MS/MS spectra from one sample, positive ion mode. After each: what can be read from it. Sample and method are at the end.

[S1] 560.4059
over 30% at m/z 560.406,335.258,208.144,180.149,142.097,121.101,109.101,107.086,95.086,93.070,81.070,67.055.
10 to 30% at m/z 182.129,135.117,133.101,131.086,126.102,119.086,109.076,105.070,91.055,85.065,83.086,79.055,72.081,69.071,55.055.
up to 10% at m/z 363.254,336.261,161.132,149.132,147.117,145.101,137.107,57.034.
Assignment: Low-mass fragments fit 149.132 C11H17+, 147.117 C11H15+, 145.101 C11H13+, 142.097 C6H12N3O+, 135.117 C10H15+, 133.101 C10H13+, 131.086 C10H11+, 126.102 C6H12N3+, 121.101 C9H13+, 119.086 C9H11+, 109.101 C8H13+, 109.076 C6H9N2+, 107.086 C8H11+, 105.070 C8H9+, 95.086 C7H11+, 93.070 C7H9+, 91.055 C7H7+, 85.065 C5H9O+, 83.086 C6H11+, 81.070 C6H9+, 79.055 C6H7+, 72.081 C4H10N+, 69.071 C5H9+, 67.055 C5H7+, 55.055 C4H7+. Possible markers: 91.055 (benzyl or tropylium). RT = 6.0 min

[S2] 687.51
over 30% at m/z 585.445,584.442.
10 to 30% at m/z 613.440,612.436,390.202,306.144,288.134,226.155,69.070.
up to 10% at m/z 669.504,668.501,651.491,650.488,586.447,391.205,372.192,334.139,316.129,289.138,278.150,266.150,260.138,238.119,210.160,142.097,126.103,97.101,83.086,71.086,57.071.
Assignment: Low-mass fragments fit 142.097 C6H12N3O+, 97.101 C7H13+, 83.086 C6H11+, 71.086 C5H11+, 69.070 C5H9+, 57.071 C4H9+. RT = 6.5 min

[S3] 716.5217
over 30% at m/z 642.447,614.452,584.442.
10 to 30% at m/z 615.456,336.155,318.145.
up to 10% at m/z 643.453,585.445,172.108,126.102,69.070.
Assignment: Low-mass fragments fit 126.102 C6H12N3+, 69.070 C5H9+. RT = 6.4 min

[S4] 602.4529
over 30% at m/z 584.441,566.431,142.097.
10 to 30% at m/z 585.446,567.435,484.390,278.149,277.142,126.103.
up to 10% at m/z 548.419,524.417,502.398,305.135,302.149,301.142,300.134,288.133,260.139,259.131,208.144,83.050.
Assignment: Low-mass fragments fit 142.097 C6H12N3O+, 126.103 C6H12N3+, 83.050 C5H7O+. RT = 6.4 min

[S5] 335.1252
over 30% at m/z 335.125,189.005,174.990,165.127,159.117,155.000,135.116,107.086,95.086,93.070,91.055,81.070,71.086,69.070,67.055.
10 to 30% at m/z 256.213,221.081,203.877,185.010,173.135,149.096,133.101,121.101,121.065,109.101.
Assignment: Low-mass fragments fit 159.117 C12H15+, 133.101 C10H13+, 121.101 C9H13+, 121.065 C8H9O+, 109.101 C8H13+, 107.086 C8H11+, 95.086 C7H11+, 93.070 C7H9+, 91.055 C7H7+, 81.070 C6H9+, 71.086 C5H11+, 69.070 C5H9+, 67.055 C5H7+. Possible markers: 91.055 (benzyl or tropylium). RT = 6.0 min

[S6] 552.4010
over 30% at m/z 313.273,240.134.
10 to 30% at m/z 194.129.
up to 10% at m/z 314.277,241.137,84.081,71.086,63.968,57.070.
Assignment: Low-mass fragments fit 84.081 C5H10N+, 71.086 C5H11+, 57.070 C4H9+. RT = 6.3 min

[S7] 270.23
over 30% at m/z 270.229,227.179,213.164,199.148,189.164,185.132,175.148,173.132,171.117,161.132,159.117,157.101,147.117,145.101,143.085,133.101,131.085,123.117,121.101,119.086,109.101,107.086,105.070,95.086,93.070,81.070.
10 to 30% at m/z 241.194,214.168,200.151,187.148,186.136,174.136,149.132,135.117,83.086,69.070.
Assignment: Low-mass fragments fit 69.070 C5H9+. RT = 5.2 min

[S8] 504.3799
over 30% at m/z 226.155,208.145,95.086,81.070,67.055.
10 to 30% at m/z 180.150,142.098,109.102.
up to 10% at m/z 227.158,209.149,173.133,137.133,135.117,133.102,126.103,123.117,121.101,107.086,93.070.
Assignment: Low-mass fragments fit 173.133 C13H17+, 142.098 C6H12N3O+, 137.133 C10H17+, 123.117 C9H15+, 121.101 C9H13+, 109.102 C8H13+, 95.086 C7H11+, 81.070 C6H9+, 67.055 C5H7+. RT = 5.7 min

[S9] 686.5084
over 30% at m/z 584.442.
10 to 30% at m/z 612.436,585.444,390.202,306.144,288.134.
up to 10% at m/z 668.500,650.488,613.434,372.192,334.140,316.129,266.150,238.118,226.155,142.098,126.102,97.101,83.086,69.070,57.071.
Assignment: Low-mass fragments fit 142.098 C6H12N3O+, 126.102 C6H12N3+, 69.070 C5H9+. RT = 6.5 min

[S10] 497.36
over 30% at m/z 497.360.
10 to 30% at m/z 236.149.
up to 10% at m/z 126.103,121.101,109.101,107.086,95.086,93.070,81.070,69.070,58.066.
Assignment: Low-mass fragments fit 121.101 C9H13+, 95.086 C7H11+, 81.070 C6H9+, 69.070 C5H9+, 58.066 C3H8N+. RT = 5.9 min

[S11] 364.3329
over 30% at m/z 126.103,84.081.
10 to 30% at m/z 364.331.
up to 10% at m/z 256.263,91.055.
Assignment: Low-mass fragments fit 126.103 C6H12N3+, 84.081 C5H10N+. Possible markers: 84.081 (lysine or pipecolate immonium). RT = 6.4 min

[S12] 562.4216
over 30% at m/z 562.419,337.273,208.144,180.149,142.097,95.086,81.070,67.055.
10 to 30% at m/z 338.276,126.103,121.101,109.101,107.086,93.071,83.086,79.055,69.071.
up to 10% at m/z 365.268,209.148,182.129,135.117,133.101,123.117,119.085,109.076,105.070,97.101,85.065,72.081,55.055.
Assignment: Low-mass fragments fit 142.097 C6H12N3O+, 135.117 C10H15+, 133.101 C10H13+, 126.103 C6H12N3+, 123.117 C9H15+, 121.101 C9H13+, 119.085 C9H11+, 109.101 C8H13+, 107.086 C8H11+, 97.101 C7H13+, 95.086 C7H11+, 93.071 C7H9+, 85.065 C5H9O+, 83.086 C6H11+, 81.070 C6H9+, 79.055 C6H7+, 72.081 C4H10N+, 69.071 C5H9+, 67.055 C5H7+, 55.055 C4H7+. RT = 6.3 min

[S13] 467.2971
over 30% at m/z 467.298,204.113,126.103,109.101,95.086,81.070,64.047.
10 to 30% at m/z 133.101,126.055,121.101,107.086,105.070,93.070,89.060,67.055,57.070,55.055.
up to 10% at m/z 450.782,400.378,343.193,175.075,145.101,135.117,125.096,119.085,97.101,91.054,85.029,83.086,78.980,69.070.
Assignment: Low-mass fragments fit 145.101 C11H13+, 135.117 C10H15+, 133.101 C10H13+, 126.103 C6H12N3+, 126.055 C6H8NO2+, 125.096 C8H13O+, 121.101 C9H13+, 119.085 C9H11+, 109.101 C8H13+, 107.086 C8H11+, 105.070 C8H9+, 97.101 C7H13+, 95.086 C7H11+, 93.070 C7H9+, 91.054 C7H7+, 89.060 C4H9O2+, 85.029 C4H5O2+, 83.086 C6H11+, 81.070 C6H9+, 69.070 C5H9+, 67.055 C5H7+, 57.070 C4H9+, 55.055 C4H7+. Possible markers: 89.060 (polyethylene glycol unit). RT = 6.3 min

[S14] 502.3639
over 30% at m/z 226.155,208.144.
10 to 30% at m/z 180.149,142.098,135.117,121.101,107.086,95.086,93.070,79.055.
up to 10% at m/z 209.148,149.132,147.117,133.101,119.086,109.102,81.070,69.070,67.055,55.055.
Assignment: Low-mass fragments fit 149.132 C11H17+, 142.098 C6H12N3O+, 135.117 C10H15+, 133.101 C10H13+, 121.101 C9H13+, 109.102 C8H13+, 107.086 C8H11+, 95.086 C7H11+, 93.070 C7H9+, 81.070 C6H9+, 79.055 C6H7+, 69.070 C5H9+, 67.055 C5H7+. RT = 5.5 min

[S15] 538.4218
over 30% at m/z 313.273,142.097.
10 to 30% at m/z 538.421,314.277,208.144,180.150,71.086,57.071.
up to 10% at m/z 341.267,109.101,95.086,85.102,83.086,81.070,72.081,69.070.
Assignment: Low-mass fragments fit 142.097 C6H12N3O+, 109.101 C8H13+, 95.086 C7H11+, 85.102 C6H13+, 83.086 C6H11+, 81.070 C6H9+, 72.081 C4H10N+, 71.086 C5H11+, 57.071 C4H9+. RT = 6.5 min

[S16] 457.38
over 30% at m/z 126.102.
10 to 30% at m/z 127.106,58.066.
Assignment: Low-mass fragments fit 126.102 C6H12N3+, 58.066 C3H8N+. RT = 6.2 min

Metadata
Organism: Euphorbiaceae
Acquired on: Q-Exactive Plus
Study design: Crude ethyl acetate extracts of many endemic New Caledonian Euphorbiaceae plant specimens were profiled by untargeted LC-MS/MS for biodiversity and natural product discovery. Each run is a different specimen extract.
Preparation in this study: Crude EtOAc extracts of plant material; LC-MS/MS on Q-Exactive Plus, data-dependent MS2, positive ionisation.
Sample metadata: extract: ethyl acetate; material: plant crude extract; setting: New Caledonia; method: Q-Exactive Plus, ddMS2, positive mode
Title: New Caledonian Euphorbiaceae part2
